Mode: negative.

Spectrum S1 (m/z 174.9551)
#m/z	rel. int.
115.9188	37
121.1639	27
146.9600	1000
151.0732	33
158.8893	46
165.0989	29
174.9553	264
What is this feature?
Reads as inorganic or metal-containing ion. Confidence 0.65. It comes off at 22.0 min. Energy setting: 21.5.

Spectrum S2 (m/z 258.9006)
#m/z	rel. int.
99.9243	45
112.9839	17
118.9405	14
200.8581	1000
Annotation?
Reads as inorganic or metal-containing ion. This scan alone may not settle the call. Confidence 0.78. It comes off at 22.1 min. Energy setting: 21.5.

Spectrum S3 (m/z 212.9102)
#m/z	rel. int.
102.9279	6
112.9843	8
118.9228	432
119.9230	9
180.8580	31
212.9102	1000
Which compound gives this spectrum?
Reads as inorganic or metal-containing ion. Confidence 0.80. It comes off at 22.2 min. Energy setting: 21.5.

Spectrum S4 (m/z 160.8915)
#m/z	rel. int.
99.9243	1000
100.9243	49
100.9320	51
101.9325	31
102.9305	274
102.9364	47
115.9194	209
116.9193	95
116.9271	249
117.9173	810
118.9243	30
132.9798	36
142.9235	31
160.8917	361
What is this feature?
Reads as inorganic or metal-containing ion. Confidence 0.80. The spectrum may be mixed. It comes off at 22.1 min. Energy setting: 21.5.

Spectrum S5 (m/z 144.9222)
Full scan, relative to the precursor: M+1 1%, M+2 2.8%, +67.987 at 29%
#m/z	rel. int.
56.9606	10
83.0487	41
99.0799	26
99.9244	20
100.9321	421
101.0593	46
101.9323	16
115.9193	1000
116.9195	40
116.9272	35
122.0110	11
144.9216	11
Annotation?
Reads as inorganic or metal-containing ion. Confidence 0.80. It comes off at 22.1 min. Energy setting: 21.5.

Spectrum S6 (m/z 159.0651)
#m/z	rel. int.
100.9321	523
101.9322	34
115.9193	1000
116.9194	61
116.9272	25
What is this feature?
Reads as inorganic or metal-containing ion. Confidence 0.80. The spectrum may be mixed. It comes off at 22.1 min. Energy setting: 21.5.

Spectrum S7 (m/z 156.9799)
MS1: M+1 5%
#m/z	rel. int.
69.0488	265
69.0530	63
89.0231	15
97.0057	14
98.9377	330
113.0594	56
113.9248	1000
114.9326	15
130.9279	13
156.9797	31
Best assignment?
Reads as inorganic or metal-containing ion. Confidence 0.80. It comes off at 22.1 min. Energy setting: 21.5.

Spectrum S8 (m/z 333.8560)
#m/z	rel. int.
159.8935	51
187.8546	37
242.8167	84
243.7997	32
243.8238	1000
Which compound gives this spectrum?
Reads as inorganic or metal-containing ion. This scan alone may not settle the call. Confidence 0.78. It comes off at 22.1 min. Energy setting: 21.5.

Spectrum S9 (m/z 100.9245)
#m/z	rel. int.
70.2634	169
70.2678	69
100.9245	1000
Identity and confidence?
Reads as inorganic or metal-containing ion. This scan alone may not settle the call. Confidence 0.78. The spectrum may be mixed. It comes off at 22.1 min. Energy setting: 21.5.

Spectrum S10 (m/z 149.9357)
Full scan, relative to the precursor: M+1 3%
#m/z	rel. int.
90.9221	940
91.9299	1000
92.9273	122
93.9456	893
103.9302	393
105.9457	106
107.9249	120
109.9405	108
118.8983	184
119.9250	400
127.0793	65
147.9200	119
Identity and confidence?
Reads as inorganic or metal-containing ion. Confidence 0.80. It comes off at 22.2 min. Energy setting: 21.5.

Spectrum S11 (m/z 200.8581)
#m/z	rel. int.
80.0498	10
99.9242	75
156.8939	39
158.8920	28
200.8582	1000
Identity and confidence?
Reads as inorganic or metal-containing ion. Confidence 0.80. It comes off at 22.2 min. Energy setting: 21.5.

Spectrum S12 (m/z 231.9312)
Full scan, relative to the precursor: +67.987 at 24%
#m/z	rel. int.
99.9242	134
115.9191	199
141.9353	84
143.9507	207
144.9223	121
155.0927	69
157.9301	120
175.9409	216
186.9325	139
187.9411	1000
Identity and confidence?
Reads as inorganic or metal-containing ion. Confidence 0.80. It comes off at 22.1 min. Energy setting: 21.5.

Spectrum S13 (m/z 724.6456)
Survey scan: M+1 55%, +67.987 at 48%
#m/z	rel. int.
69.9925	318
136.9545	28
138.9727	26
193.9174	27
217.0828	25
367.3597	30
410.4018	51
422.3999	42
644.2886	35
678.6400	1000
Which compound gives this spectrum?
Composition C44H86NO6-; not identified further. This scan alone may not settle the call. Confidence 0.95. It comes off at 22.2 min. Energy setting: 21.5.
Assigned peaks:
- 69.9925 = C2NO2-
- 422.3999 = C27H52NO2-
- 678.6400 = C43H84NO4-

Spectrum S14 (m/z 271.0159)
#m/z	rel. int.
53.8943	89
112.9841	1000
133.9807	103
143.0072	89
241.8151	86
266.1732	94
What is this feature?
Reads as inorganic or metal-containing ion. Confidence 0.65. It comes off at 22.2 min. Energy setting: 21.5.

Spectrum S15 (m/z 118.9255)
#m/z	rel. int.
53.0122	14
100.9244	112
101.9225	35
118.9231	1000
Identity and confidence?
Reads as inorganic or metal-containing ion. This scan alone may not settle the call. Confidence 0.78. The spectrum may be mixed. It comes off at 22.2 min. Energy setting: 21.5.

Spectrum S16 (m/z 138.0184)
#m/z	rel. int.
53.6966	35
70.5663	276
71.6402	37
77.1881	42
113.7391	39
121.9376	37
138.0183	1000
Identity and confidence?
Reads as inorganic or metal-containing ion. This scan alone may not settle the call. Confidence 0.78. It comes off at 22.2 min. Energy setting: 21.5.

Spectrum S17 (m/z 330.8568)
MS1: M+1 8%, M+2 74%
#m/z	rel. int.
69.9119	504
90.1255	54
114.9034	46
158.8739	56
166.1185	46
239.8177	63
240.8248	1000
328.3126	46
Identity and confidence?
Reads as inorganic or metal-containing ion. Confidence 0.80. It comes off at 22.1 min. Energy setting: 21.5.

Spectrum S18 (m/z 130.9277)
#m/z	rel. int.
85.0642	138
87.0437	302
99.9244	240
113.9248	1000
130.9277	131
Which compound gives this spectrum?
Reads as inorganic or metal-containing ion. Confidence 0.80. It comes off at 22.2 min. Energy setting: 21.5.

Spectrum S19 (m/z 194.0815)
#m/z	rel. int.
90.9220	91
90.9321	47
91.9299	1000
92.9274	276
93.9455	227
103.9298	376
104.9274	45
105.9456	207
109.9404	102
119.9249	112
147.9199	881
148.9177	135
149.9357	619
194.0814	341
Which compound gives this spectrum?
Reads as inorganic or metal-containing ion. Confidence 0.80. The spectrum may be mixed. It comes off at 22.2 min. Energy setting: 21.5.

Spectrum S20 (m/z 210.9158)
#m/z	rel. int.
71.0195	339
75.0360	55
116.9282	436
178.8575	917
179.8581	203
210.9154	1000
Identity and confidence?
Reads as inorganic or metal-containing ion. Confidence 0.65. It comes off at 22.0 min. Energy setting: 21.5.

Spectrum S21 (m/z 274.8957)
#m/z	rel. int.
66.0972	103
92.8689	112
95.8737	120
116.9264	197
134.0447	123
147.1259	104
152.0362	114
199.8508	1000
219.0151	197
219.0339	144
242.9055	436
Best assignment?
Reads as inorganic or metal-containing ion. Confidence 0.80. It comes off at 22.1 min. Energy setting: 21.5.

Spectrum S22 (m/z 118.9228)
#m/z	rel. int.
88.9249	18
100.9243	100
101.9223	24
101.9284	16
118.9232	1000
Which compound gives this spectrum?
Reads as inorganic or metal-containing ion. Confidence 0.65. The spectrum may be mixed. It comes off at 22.2 min. Energy setting: 21.5.

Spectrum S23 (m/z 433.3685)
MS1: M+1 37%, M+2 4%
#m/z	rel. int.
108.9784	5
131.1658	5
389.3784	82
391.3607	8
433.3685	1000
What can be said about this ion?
C28H49O3-; most likely C28H50O3 as [M-H]-. No structure assigned. Confidence 0.75. It comes off at 22.2 min. Energy setting: 21.5.
Assigned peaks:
- 389.3784 = C27H49O-
- 433.3685 = C28H49O3- (precursor)

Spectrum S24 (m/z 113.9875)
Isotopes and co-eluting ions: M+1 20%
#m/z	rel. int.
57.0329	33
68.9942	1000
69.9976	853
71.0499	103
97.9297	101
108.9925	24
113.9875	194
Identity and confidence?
Neutral losses: CO2 to 69.9976. It comes off at 22.1 min. Energy setting: 21.5.

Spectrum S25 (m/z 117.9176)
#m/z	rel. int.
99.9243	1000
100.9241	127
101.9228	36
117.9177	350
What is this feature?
Reads as inorganic or metal-containing ion. This scan alone may not settle the call. Confidence 0.78. The spectrum may be mixed. It comes off at 22.1 min. Energy setting: 21.5.

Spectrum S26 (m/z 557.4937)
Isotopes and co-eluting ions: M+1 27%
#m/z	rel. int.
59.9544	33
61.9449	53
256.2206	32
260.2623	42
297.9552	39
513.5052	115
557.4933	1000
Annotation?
Tentative composition C37H65O3-. This scan alone may not settle the call. It comes off at 22.1 min. Energy setting: 21.5.

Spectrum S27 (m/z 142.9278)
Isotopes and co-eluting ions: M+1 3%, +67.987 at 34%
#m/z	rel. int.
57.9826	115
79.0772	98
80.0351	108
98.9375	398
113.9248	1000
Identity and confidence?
Reads as inorganic or metal-containing ion. Confidence 0.65. It comes off at 22.2 min. Energy setting: 21.5.

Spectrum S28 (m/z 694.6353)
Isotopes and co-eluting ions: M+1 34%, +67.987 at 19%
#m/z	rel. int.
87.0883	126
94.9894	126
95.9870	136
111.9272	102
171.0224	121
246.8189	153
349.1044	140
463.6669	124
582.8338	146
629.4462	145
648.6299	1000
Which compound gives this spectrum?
Composition C43H84NO5-; not identified further. It comes off at 22.1 min. Energy setting: 21.5.

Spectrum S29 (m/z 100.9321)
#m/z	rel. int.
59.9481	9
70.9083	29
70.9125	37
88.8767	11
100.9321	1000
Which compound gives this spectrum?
Reads as inorganic or metal-containing ion. Confidence 0.80. It comes off at 22.1 min. Energy setting: 21.5.

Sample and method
Organism: Solanum lycopersicum
Instrument: Thermo Q Exactive Plus Orbitrap
Study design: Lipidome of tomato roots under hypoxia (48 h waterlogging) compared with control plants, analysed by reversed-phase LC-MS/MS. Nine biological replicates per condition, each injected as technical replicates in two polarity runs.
Method: C30 reversed phase, negative mode
Extract: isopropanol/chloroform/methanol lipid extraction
Material: roots
Treatment: hypoxia (48 h waterlogging)
Strain: Moneymaker
Title: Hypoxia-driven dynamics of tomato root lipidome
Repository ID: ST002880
